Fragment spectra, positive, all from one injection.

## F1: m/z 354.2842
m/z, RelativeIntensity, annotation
50.0461, 0.03, 
55.0545, 0.06, C4H7+
57.0701, 0.09, C4H9+
59.0493, 0.18, C3H7O+
69.0699, 0.13, C5H9+
71.0856, 0.07, C5H11+
81.0698, 0.10, C6H9+
83.0855, 0.14, C6H11+
87.0439, 0.12, C4H7O2+
89.0598, 0.03, 
95.0853, 0.13, C7H11+
97.1010, 0.19, C7H13+
101.0960, 0.03, 
103.0752, 1.00, C5H11O2+
109.1013, 0.03, 
111.1168, 0.08, C8H15+
117.0726, 0.03, 
119.0706, 0.03, 
133.8359, 0.03, 
135.1167, 0.04, 
179.8785, 0.03, 
213.2365, 0.02, 
213.9268, 0.03, 
301.2867, 0.03, 
306.0760, 0.03, 
Result: Likely formula C17H36O6 ([M+NH4]+, ion C17H40NO6+). (p = 0.83). tR 14.8 min.
Structure candidates for C17H36O6 [M+NH4]+, most likely first: CCCCOCCOCCOCOCCOCCOCCCC: 0.34; CC(C)COCCOCCOCOCCOCCOCC(C)C: 0.05; none of these: 0.61

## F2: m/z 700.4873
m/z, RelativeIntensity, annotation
57.0701, 0.08, C4H9+
64.9775, 0.03, 
67.0545, 0.04, 
69.0699, 0.07, C5H9+
81.0698, 0.07, C6H9+
83.0854, 0.05, C6H11+
85.1010, 0.06, C6H13+
95.0854, 0.15, C7H11+
97.1010, 0.07, C7H13+
109.1011, 0.07, C8H13+
120.9660, 1.00, 
123.1172, 0.04, C9H15+
145.9973, 0.04, C2H6NNaO3P+
153.1966, 0.04, 
155.0989, 0.05, 
164.0081, 0.86, C2H8NNaO4P+
178.0237, 0.07, C3H10NNaO4P+
251.2344, 0.05, C15H32NaO+
290.8788, 0.03, 
299.7389, 0.03, 
301.7032, 0.04, 
305.7647, 0.04, 
389.0560, 0.03, 
401.2043, 0.05, 
537.4868, 0.42, C34H65O4+ (loss of C2H7NNaO4P)
559.4689, 0.20, C34H64NaO4+ (loss of C2H8NO4P)
604.1980, 0.04, 
636.9866, 0.03, 
Result: The ion is C36H72NNaO8P+. (p = 0.99). tR 14.8 min.

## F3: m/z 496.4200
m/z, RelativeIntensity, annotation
54.0286, 0.03, 
57.0701, 0.24, C4H9+
62.9598, 0.03, 
69.0699, 0.05, C5H9+
71.0855, 0.26, C5H11+
73.0648, 0.06, C4H9O+
75.9991, 0.03, 
83.0854, 0.05, C6H11+
85.1011, 0.16, C6H13+
89.0596, 1.00, 
95.0854, 0.05, C7H11+
97.1011, 0.06, C7H13+
133.0858, 0.39, 
167.0808, 0.03, 
176.8421, 0.04, 
177.1123, 0.08, 
201.8204, 0.03, 
Result: Tentatively 3,6,9,12,15,18-Hexaoxadotriacontan-1-ol, CCCCCCCCCCCCCCOCCOCCOCCOCCOCCOCCO or a related isomer (C26H54O7, [M+NH4]+). (p = 0.58). tR 14.8 min.
Structure candidates for C26H54O7 [M+NH4]+, most likely first: 3,6,9,12,15,18-Hexaoxadotriacontan-1-ol, CCCCCCCCCCCCCCOCCOCCOCCOCCOCCOCCO: 0.58; none of these: 0.42

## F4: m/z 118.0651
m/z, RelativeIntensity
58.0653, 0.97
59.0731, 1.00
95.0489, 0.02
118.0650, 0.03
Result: The ion is C8H8N+. tR 14.8 min.

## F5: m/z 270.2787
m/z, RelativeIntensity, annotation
57.0701, 0.06, C4H9+
71.0855, 0.09, C5H11+ (loss of C12H25NO)
74.0599, 0.02, C3H8NO+ (loss of C14H28)
76.0067, 0.02, 
88.0756, 0.02, C4H10NO+ (loss of C13H26)
102.0912, 0.03, C5H12NO+ (loss of C12H24)
105.8898, 0.02, 
121.8528, 0.02, 
135.1249, 0.02, 
158.1537, 0.10, C9H20NO+ (loss of C8H16)
184.8894, 0.03, 
186.1752, 0.02, 
207.1398, 0.02, 
214.2168, 0.02, C13H28NO+ (loss of C4H8)
242.1515, 0.02, 
247.9330, 0.02, 
249.1799, 0.02, 
270.2786, 1.00, C17H36NO+ (precursor)
Result: Likely formula C17H35NO ([M+H]+, ion C17H36NO+). (p = 0.87). tR 14.7 min.
Structure candidates for C17H35NO [M+H]+, most likely first: N-octylnonanamide, CCCCCCCCNC(=O)CCCCCCCC: 0.19; none of these: 0.81

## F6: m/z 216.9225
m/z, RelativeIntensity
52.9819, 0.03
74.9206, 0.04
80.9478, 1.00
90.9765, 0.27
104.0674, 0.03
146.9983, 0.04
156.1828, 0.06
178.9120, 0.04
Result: Reads as inorganic or metal-containing ion. (p = 0.65). tR 14.9 min.

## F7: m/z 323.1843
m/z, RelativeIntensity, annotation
57.0701, 0.07, C4H9+
71.0491, 0.05, C4H7O+
71.8916, 0.04, 
82.0251, 0.03, 
83.0490, 0.14, C5H7O+
101.0595, 0.05, C5H9O2+
112.8502, 0.03, 
117.0759, 0.04, 
123.0411, 0.04, 
133.1464, 0.04, 
133.8479, 0.04, 
149.0597, 0.16, C9H9O2+ (loss of C9H18O3)
153.1430, 0.04, 
156.1797, 0.04, 
161.0806, 0.14, C7H13O4+ (loss of C11H14O)
163.1116, 1.00, C11H15O+ (loss of C7H12O4)
173.9027, 0.04, 
263.2407, 0.04, 
267.1226, 0.07, C14H19O5+ (loss of C4H8)
323.1836, 0.23, C18H27O5+ (precursor)
Result: Ion formula probably C18H27O5+. (p = 0.60). tR 14.9 min.
Structure candidates for C18H26O5 [M+H]+, most likely first: CC(C)(C)c1cc(CCC(=O)OCC2(CO)COC2)ccc1O (in silico): 0.14; none of these: 0.86

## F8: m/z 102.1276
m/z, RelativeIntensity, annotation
56.0497, 0.01, 
57.0700, 0.01, 
58.0653, 0.17, C3H8N+ (loss of C3H8)
59.0732, 0.01, 
60.0809, 0.02, C3H10N+ (loss of C3H6)
67.0755, 0.01, 
72.0807, 0.08, C4H10N+ (loss of C2H6)
74.0600, 0.13, 
74.0964, 0.33, C4H12N+ (loss of C2H4)
76.0071, 0.01, 
86.9588, 0.01, 
95.9520, 0.01, 
102.1276, 1.00, C6H16N+ (precursor)
Result: Likely formula C6H15N ([M+H]+, ion C6H16N+). (p = 0.89). tR 15.0 min.
Structure candidates for C6H15N [M+H]+, most likely first: Triethylamine, CCN(CC)CC: 0.44; none of these: 0.56

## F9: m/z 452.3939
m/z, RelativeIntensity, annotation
53.9538, 0.03, 
56.9318, 0.04, 
57.0702, 0.25, C4H9+
67.0171, 0.04, C4H3O+
71.0855, 0.32, C5H11+
73.0648, 0.05, C4H9O+
83.0854, 0.04, C6H11+
85.1011, 0.18, C6H13+
89.0596, 1.00, 
97.1011, 0.05, C7H13+
98.9033, 0.04, 
107.0706, 0.04, C4H11O3+
133.0857, 0.45, 
155.1149, 0.05, 
179.8952, 0.04, 
233.1487, 0.04, 
239.1480, 0.05, C10H23O6+
240.2702, 0.04, 
277.9641, 0.05, 
326.1277, 0.04, 
326.1499, 0.04, 
419.2409, 0.04, 
Result: Tentatively CCCCCCCCCCCCCCOCCOCCOCCOCCOCCO or a related isomer (C24H50O6, [M+NH4]+). Likely class: Organooxygen compounds. (p = 0.52). tR 14.8 min.
Structure candidates for C24H50O6 [M+NH4]+, most likely first: CCCCCCCCCCCCCCOCCOCCOCCOCCOCCO: 0.52; none of these: 0.48

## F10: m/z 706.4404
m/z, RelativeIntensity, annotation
55.0545, 0.02, 
67.0543, 0.08, C5H7+
79.0543, 0.04, C6H7+
81.0335, 0.03, 
81.0699, 0.13, C6H9+
83.0854, 0.04, 
93.0699, 0.07, C7H9+
95.0855, 0.15, C7H11+
107.0854, 0.04, C8H11+
109.1011, 0.06, C8H13+
120.9660, 0.98, 
121.1008, 0.06, C9H13+
123.1167, 0.02, 
135.1166, 0.07, C10H15+
145.9977, 0.05, C2H6NNaO3P+
164.0081, 1.00, C2H8NNaO4P+
240.2141, 0.02, 
309.2411, 0.02, 
411.1900, 0.11, C19H33NaO6P+
429.2015, 0.04, 
543.3970, 0.02, 
543.4411, 0.39, C35H59O4+ (loss of C2H7NNaO4P)
565.4214, 0.32, C35H58NaO4+ (loss of C2H8NO4P)
Result: Likely formula C37H66NO8P ([M+Na]+, ion C37H66NNaO8P+). Likely class: Glycerophospholipids. (p = 0.75). tR 15.1 min.

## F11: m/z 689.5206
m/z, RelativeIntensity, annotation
60.0445, 0.03, 
67.0543, 0.02, 
81.0698, 0.04, 
84.0443, 0.02, 
95.0854, 0.03, 
262.2523, 0.04, C18H32N+
280.2628, 0.04, 
304.2627, 0.10, C20H34NO+
322.2731, 0.34, C20H36NO2+
530.4927, 0.15, C35H64NO2+ (loss of C2H10NO5P)
548.5032, 1.00, C35H66NO3+ (loss of C2H8NO4P)
Result: Likely the lipid PE-Cer 35:2;O3 (C37H73N2O7P, [M+H]+). (p = 0.84). tR 15.1 min.

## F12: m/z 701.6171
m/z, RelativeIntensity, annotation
53.9445, 0.02, 
69.0699, 0.03, 
76.0049, 0.03, 
79.0386, 0.03, 
95.0854, 0.04, C7H11+
105.0697, 0.15, C8H9+
117.0698, 0.11, C9H9+
120.9661, 0.16, 
122.0965, 0.04, 
131.0855, 0.15, C10H11+
135.1215, 0.04, 
143.0854, 0.04, C11H11+
145.1010, 0.07, C11H13+
156.1772, 0.03, 
164.0082, 0.12, 
173.1328, 0.03, 
272.8474, 0.03, 
275.9380, 0.03, 
355.2988, 0.17, C25H39O+
367.2985, 0.08, C26H39O+
384.3251, 1.00, C26H42NO+
401.3514, 0.07, C26H45N2O+
459.9839, 0.03, 
502.0194, 0.03, 
507.4841, 0.03, 
538.4899, 0.05, 
Result: Ion formula probably C44H81N2O4+. (p = 0.67). tR 14.9 min.
Structure candidates for C44H80N2O4 [M+H]+, most likely first: CCCCCCC(O)CCCCCCCCCCC(=O)NCc1cccc(CNC(=O)CCCCCCCCCCC(O)CCCCCC)c1: 0.52; none of these: 0.48

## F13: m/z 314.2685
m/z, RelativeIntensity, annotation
57.0701, 0.05, C4H9+
68.9372, 0.05, 
69.0470, 0.04, 
71.0854, 0.05, C5H11+
72.0807, 0.10, C4H10N+
81.0701, 0.06, C6H9+
88.0393, 0.20, C3H6NO2+
113.1005, 0.05, 
116.0705, 1.00, C5H10NO2+ (loss of C13H26O)
158.8397, 0.05, 
164.9648, 0.07, 
187.7867, 0.06, 
211.2050, 0.10, C14H27O+ (loss of C4H9NO2)
306.0124, 0.05, 
Result: Likely formula C18H35NO3 ([M+H]+, ion C18H36NO3+). (p = 0.81). tR 14.7 min.

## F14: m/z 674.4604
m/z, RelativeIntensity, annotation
60.9707, 0.02, 
75.9503, 0.03, 
83.0492, 0.09, C5H7O+
114.1096, 0.02, 
120.9664, 0.03, 
149.0597, 0.06, C9H9O2+
155.1107, 0.02, 
163.1120, 0.07, C11H15O+
164.8845, 0.03, 
219.1740, 0.09, C15H23O+
267.1221, 1.00, C14H19O5+
288.1506, 0.02, 
323.1844, 0.88, C18H27O5+
379.2446, 0.03, 
415.1746, 0.31, 
433.1828, 0.03, 
471.2363, 0.21, 
527.2999, 0.20, 
600.2635, 0.02, 
Result: [M+NH4]+ of C39H60O8, probably CC(C)(C)c1cc(CCC(=O)OCC(CO)(CO)COC(=O)CCc2cc(C(C)(C)C)c(O)c(C(C)(C)C)c2)cc(C(C)(C)C)c1O. Likely class: Benzene and substituted derivatives. (p = 0.76). tR 14.9 min.
Structure candidates for C39H60O8 [M+NH4]+, most likely first: CC(C)(C)c1cc(CCC(=O)OCC(CO)(CO)COC(=O)CCc2cc(C(C)(C)C)c(O)c(C(C)(C)C)c2)cc(C(C)(C)C)c1O: 0.76; none of these: 0.24

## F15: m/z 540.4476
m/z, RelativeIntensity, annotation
57.0701, 0.22, C4H9+
68.9395, 0.04, 
71.0856, 0.27, C5H11+
73.0646, 0.05, C4H9O+
85.1011, 0.14, C6H13+
87.0440, 0.04, C4H7O2+
89.0596, 1.00, 
133.0859, 0.38, 
134.9095, 0.04, 
142.0415, 0.04, 
153.0089, 0.03, 
155.1142, 0.05, 
159.8303, 0.04, 
177.1123, 0.08, 
179.8991, 0.04, 
222.7574, 0.03, 
235.9939, 0.04, 
256.2629, 0.08, C16H34NO+
311.2933, 0.07, 
471.9348, 0.04, 
Result: Tentatively CCCCCCCCCCCCCCOCCOCCOCCOCCOCCOCCOCCO or a related isomer (C28H58O8, [M+NH4]+). (p = 0.60). tR 14.8 min.
Structure candidates for C28H58O8 [M+NH4]+, most likely first: CCCCCCCCCCCCCCOCCOCCOCCOCCOCCOCCOCCO: 0.60; none of these: 0.40

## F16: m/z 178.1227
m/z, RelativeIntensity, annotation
58.0653, 0.18, C3H8N+ (loss of C8H8O)
64.9831, 0.03, 
79.9190, 0.03, 
85.9756, 0.02, 
88.0215, 0.10, 
91.0540, 0.05, C7H7+ (loss of C4H9NO)
119.0491, 0.42, C8H7O+ (loss of C3H9N)
155.1157, 0.03, 
156.1655, 0.03, 
158.2045, 0.03, 
178.1225, 1.00, C11H16NO+ (precursor)
Result: Ion formula probably C11H16NO+. This spectrum alone may not be enough to confirm it. (p = 0.77). tR 15.0 min.
Structure candidates for C11H16NO [M]+, most likely first: trimethyl(phenacyl)azanium, C[N+](C)(C)CC(=O)c1ccccc1: 0.28; (2-formylphenyl)methyl-trimethylazanium, C[N+](C)(C)Cc1ccccc1C=O: 0.17; (3-formylphenyl)methyl-trimethylazanium, C[N+](C)(C)Cc1cccc(C=O)c1: 0.05; [(E)-2-(4-hydroxyphenyl)ethenyl]-trimethylazanium, C[N+](C)(C)C=Cc1ccc(O)cc1: 0.04; none of these: 0.46

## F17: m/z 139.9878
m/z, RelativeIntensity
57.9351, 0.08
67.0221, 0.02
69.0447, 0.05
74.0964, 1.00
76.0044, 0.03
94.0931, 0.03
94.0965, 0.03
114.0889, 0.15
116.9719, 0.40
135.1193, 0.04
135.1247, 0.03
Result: No annotation. tR 14.8 min.

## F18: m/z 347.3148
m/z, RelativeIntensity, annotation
57.0701, 0.34, C4H9+
59.9750, 0.03, 
63.0950, 0.03, 
63.9728, 0.03, 
71.0855, 0.33, C5H11+
83.0853, 0.03, 
85.1010, 0.16, C6H13+
89.0596, 1.00, 
97.1010, 0.05, C7H13+
107.0704, 0.04, C4H11O3+
128.9539, 0.03, 
133.0859, 0.08, 
135.1247, 0.04, 
151.0964, 0.09, C6H15O4+ (loss of C14H28)
153.1767, 0.03, 
155.1180, 0.03, 
156.1818, 0.04, 
178.9140, 0.03, 
179.9023, 0.05, 
Result: [M+H]+ of C20H42O4; probably 2-[2-(2-tetradecoxyethoxy)ethoxy]ethanol, CCCCCCCCCCCCCCOCCOCCOCCO or a near isomer. (p = 0.70). tR 14.9 min.
Structure candidates for C20H42O4 [M+H]+, most likely first: 2-[2-(2-tetradecoxyethoxy)ethoxy]ethanol, CCCCCCCCCCCCCCOCCOCCOCCO: 0.70; none of these: 0.30

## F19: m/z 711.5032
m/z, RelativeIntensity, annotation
120.9660, 0.11, 
145.9976, 0.03, 
164.0081, 0.12, C2H8NNaO4P+
322.2730, 0.02, 
344.2550, 1.00, C20H35NNaO2+
548.5032, 0.09, C35H66NO3+ (loss of C2H7NNaO4P)
570.4843, 0.80, C35H65NNaO3+ (loss of C2H8NO4P)
588.4950, 0.24, C35H67NNaO4+ (loss of C2H6NO3P)
668.4611, 0.19, C35H68NNaO7P+ (loss of C2H5N)
Result: Likely the lipid PE-Cer 35:2;O3 (C37H73N2O7P, [M+Na]+). Another ion of the same compound would help confirm this. (p = 0.78). tR 15.1 min.

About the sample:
Organism or sample type: Bacteroides thetaiotaomicron
Method: positive mode, data-dependent MS2
Genotype: wild type
Strain: VPI-5482
Treatment: alkyne palmitic acid
Project: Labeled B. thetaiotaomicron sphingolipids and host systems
